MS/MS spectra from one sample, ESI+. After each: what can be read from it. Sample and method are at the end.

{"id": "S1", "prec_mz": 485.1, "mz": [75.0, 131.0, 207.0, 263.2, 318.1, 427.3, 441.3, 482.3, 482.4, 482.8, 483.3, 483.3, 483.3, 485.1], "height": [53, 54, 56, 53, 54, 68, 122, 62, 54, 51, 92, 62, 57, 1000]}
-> Ion formula probably C22H22NaO11+. Eluted at 17.3 min.

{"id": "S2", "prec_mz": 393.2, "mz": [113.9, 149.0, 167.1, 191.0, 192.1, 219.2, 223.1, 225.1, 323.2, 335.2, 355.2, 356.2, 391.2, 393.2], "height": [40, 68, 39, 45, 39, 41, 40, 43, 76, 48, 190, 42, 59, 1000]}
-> Ion formula probably C25H29O4+. A better scan would help confirm this. Eluted at 17.4 min.

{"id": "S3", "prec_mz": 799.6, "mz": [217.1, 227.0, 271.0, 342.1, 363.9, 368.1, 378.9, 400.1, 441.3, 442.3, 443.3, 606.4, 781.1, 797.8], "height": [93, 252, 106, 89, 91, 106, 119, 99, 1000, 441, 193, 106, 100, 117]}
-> Tentatively the lipid PC 36:4 (C44H80NO8P, [M+NH4]+). Estimated probability 0.56. Eluted at 19.7 min.

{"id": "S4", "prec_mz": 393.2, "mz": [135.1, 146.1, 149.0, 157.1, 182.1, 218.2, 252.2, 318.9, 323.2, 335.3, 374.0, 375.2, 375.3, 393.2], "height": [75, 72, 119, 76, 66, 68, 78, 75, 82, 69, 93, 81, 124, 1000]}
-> Ion formula probably C25H29O4+. A better scan would help confirm this. Eluted at 17.5 min.

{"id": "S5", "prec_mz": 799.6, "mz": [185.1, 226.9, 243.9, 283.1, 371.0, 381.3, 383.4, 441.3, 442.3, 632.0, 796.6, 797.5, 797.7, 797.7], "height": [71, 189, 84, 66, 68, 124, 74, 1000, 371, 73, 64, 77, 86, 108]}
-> Ion formula probably C44H84N2O8P+. Eluted at 19.7 min.

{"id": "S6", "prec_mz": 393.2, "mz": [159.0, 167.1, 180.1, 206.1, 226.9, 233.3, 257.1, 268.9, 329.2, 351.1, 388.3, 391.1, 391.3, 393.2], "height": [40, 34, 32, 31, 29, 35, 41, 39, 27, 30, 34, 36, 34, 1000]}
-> [M+Na]+ of C24H26N4; a weak lead is Ropizine, Cc1cccc(C=NN2CCN(C(c3ccccc3)c3ccccc3)CC2)n1 or something close to it. Eluted at 19.8 min.

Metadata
Organism: Peltigera hymenina (lichen)
Acquired on: maXis
Extract: 50:50 acetonitrile/water
Material: lichen surface scrape
Method: UHPLC C18, Maxis Q-TOF, positive ESI
Title: Peltigera sp Lichen Average Surface Scrape
MassIVE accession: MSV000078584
